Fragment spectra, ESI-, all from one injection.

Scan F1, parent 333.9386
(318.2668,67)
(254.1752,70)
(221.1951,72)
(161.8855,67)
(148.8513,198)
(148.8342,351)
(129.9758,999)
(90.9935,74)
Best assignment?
Reads as inorganic or metal-containing ion. Confidence 0.80. Elutes at 16.2 min. Collision energy 30.

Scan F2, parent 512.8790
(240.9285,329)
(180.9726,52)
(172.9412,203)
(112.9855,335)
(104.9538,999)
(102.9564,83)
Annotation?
Reads as inorganic or metal-containing ion. Confidence 0.80. Elutes at 16.2 min. Collision energy 30.

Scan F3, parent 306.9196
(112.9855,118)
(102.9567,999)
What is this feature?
Reads as salt cluster ion (C4H4O8ClNa4-). Confidence 0.97. Elutes at 16.2 min. Collision energy 30.

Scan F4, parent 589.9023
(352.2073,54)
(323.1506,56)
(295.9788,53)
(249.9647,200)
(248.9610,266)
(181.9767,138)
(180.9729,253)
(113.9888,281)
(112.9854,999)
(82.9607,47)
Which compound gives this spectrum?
Reads as inorganic or metal-containing ion. Confidence 0.80. Elutes at 16.2 min. Collision energy 30.

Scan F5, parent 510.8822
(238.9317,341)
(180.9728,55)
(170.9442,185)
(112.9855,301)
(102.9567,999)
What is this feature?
Reads as inorganic or metal-containing ion. Confidence 0.80. Elutes at 16.2 min. Collision energy 30.

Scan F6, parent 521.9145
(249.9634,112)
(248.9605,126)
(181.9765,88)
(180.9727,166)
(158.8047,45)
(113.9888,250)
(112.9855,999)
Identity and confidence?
Reads as inorganic or metal-containing ion. Confidence 0.80. Elutes at 16.1 min. Collision energy 30.

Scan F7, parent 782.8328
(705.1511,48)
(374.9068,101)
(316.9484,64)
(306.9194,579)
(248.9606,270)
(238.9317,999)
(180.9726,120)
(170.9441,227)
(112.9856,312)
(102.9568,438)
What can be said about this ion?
Reads as salt cluster ion (C11H11O22ClNa11-). Confidence 0.92. Elutes at 16.2 min. Collision energy 30.

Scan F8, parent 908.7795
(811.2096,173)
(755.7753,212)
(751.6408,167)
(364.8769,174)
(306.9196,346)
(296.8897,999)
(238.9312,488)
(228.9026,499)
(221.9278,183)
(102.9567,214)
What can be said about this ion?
Reads as salt cluster ion (C12H12O24Cl2Na13-). Confidence 0.83. Elutes at 16.2 min. Collision energy 30.

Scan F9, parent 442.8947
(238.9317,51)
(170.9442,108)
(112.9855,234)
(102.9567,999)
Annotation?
Reads as inorganic or metal-containing ion. Confidence 0.80. Elutes at 16.1 min. Collision energy 30.

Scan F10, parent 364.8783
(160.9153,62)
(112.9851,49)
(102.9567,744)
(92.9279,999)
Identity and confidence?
Reads as inorganic or metal-containing ion. Confidence 0.80. Elutes at 16.2 min. Collision energy 30.

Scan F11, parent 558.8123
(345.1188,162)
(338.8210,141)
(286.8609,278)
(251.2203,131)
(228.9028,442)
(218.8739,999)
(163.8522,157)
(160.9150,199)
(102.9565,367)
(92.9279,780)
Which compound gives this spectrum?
Reads as inorganic or metal-containing ion. Confidence 0.80. Elutes at 16.2 min. Collision energy 30.

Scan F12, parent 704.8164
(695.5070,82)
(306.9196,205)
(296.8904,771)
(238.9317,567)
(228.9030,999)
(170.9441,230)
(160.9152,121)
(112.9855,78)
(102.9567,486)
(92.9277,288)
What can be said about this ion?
Reads as salt cluster ion (C9H9O18Cl2Na10-). Confidence 0.92. Elutes at 16.1 min. Collision energy 30.

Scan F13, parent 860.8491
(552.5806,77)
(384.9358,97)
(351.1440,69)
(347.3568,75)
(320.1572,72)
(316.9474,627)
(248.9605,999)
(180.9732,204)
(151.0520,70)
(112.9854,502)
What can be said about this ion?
Reads as salt cluster ion (C13H9O22F6Na10-). Confidence 0.63. Elutes at 16.2 min. Collision energy 30.

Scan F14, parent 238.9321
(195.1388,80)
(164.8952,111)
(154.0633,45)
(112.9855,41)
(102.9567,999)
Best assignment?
Reads as inorganic or metal-containing ion. This scan alone may not settle the call. Confidence 0.78. Elutes at 16.2 min. Collision energy 30.

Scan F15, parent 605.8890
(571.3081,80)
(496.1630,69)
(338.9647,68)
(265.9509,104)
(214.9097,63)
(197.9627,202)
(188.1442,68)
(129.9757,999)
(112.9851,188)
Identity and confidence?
Reads as inorganic or metal-containing ion. Confidence 0.80. Elutes at 16.1 min. Collision energy 30.

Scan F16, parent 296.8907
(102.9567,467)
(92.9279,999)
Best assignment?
Reads as inorganic or metal-containing ion. Confidence 0.65. The spectrum may be mixed. Elutes at 16.2 min. Collision energy 30.

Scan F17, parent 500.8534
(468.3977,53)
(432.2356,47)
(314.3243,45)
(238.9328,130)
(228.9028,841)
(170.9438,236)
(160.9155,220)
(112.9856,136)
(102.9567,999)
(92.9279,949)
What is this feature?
Reads as inorganic or metal-containing ion. Confidence 0.80. Elutes at 16.2 min. Collision energy 30.

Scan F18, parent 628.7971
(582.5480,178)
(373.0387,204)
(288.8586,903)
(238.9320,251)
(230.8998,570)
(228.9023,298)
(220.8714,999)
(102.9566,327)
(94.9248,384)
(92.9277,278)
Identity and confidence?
Reads as inorganic or metal-containing ion. Confidence 0.80. Elutes at 16.2 min. Collision energy 30.

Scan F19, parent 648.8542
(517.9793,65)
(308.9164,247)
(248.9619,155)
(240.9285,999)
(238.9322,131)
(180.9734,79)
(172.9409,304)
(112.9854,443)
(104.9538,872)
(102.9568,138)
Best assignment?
Reads as inorganic or metal-containing ion. Confidence 0.80. Elutes at 16.1 min. Collision energy 30.

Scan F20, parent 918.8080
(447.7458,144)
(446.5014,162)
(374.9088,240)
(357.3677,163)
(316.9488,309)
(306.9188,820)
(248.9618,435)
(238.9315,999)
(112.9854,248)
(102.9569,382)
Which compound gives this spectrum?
Reads as salt cluster ion (C13H13O26ClNa13-). Confidence 0.91. Elutes at 16.2 min. Collision energy 30.

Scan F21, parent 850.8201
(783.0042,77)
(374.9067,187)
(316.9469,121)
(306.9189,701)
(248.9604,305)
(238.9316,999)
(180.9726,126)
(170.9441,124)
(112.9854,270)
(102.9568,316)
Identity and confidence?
Reads as salt cluster ion (C12H12O24ClNa12-). Confidence 0.87. Elutes at 16.2 min. Collision energy 30.

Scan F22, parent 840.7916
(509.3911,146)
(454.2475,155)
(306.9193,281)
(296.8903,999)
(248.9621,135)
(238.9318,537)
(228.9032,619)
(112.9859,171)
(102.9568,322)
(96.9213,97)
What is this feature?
Reads as salt cluster ion (C11H11O22Cl2Na12-). Confidence 0.87. Elutes at 16.2 min. Collision energy 30.

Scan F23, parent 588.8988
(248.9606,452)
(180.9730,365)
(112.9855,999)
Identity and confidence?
Reads as inorganic or metal-containing ion. Confidence 0.80. Elutes at 16.1 min. Collision energy 30.

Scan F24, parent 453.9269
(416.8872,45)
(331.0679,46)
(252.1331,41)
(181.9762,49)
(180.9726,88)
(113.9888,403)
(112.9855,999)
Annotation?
Reads as inorganic or metal-containing ion. Confidence 0.80. Elutes at 16.1 min. Collision energy 30.

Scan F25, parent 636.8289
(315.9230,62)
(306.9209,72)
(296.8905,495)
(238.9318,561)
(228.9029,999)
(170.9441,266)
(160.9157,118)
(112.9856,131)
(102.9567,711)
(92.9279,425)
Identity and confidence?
Reads as inorganic or metal-containing ion. Confidence 0.80. Elutes at 16.1 min. Collision energy 30.

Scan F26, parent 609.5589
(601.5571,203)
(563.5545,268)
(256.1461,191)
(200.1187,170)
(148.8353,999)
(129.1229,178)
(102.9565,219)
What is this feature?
Best ion formula, uncertain: C37H73N2O4-. This scan alone may not settle the call. Much of the strong signal is not assigned to this ion. Elutes at 16.2 min. Collision energy 30.

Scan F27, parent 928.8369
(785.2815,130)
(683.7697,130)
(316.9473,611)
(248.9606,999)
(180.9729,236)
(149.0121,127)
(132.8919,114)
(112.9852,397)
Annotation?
Reads as salt cluster ion (C14H10O24F6Na11-). Confidence 0.85. Elutes at 16.1 min. Collision energy 30.

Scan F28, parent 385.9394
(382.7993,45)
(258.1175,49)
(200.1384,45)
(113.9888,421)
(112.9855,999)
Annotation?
Reads as inorganic or metal-containing ion. This scan alone may not settle the call. Confidence 0.78. Elutes at 16.2 min. Collision energy 30.

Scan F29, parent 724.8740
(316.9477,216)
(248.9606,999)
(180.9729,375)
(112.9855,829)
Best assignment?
Reads as salt cluster ion (C11H7O18F6Na8-). Confidence 0.87. Elutes at 16.2 min. Collision energy 30.

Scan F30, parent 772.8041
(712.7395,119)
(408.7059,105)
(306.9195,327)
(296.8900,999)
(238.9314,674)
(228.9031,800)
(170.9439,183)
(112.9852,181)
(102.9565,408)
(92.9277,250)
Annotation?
Reads as salt cluster ion (C10H10O20Cl2Na11-). Confidence 0.85. Elutes at 16.2 min. Collision energy 30.

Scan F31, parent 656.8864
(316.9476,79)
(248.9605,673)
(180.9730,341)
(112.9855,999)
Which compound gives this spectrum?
Reads as inorganic or metal-containing ion. Confidence 0.80. Elutes at 16.2 min. Collision energy 30.

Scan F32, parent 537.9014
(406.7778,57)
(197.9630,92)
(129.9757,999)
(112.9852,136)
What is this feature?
Reads as inorganic or metal-containing ion. Confidence 0.80. Elutes at 16.2 min. Collision energy 30.

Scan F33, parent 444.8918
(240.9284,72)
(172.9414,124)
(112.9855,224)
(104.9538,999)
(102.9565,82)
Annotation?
Reads as inorganic or metal-containing ion. Confidence 0.80. Elutes at 16.1 min. Collision energy 30.

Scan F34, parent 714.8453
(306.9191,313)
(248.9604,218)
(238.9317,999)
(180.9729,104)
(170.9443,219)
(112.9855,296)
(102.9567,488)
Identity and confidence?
Reads as salt cluster ion (C10H10O20ClNa10-). Confidence 0.77. Elutes at 16.2 min. Collision energy 30.

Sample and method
Source: Helicoverpa armigera
Instrument: Thermo Fusion Tribrid Orbitrap
Method: negative mode
Time: late response (48 h)
Material: whole larvae
Treatment: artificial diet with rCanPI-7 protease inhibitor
Medium: artificial diet
Sample: sample source: Late
Study: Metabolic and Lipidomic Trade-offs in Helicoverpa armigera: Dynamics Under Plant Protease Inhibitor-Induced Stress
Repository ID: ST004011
